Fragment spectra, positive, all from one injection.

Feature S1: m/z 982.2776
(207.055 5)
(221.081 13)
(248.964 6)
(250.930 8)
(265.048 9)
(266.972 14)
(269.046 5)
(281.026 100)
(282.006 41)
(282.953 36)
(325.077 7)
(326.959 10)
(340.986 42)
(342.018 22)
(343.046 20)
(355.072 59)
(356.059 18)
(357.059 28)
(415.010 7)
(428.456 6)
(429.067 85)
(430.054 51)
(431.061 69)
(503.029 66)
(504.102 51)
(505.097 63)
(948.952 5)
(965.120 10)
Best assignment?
Likely siloxane background ion. This scan alone may not settle the call. Observed at 24.8 min.

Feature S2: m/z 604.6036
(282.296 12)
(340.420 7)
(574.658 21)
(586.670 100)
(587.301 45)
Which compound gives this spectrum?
Likely inorganic or metal-containing ion. Observed at 24.7 min.

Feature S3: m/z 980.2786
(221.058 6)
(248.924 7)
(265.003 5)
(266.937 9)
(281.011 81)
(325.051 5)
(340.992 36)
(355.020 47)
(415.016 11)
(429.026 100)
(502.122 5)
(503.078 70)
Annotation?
Likely siloxane background ion. This scan alone may not settle the call. Observed at 24.8 min.

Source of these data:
Organism or sample type: Homo sapiens
Mass spectrometer: LTQ Orbitrap Velos
Study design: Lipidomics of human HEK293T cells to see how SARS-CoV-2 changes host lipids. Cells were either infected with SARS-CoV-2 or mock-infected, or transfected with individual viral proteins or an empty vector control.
This injection: strain: HEK293T-ACE2; treatment: SARS-CoV-2 infection (USA-WA1/2020); material: cells
Study: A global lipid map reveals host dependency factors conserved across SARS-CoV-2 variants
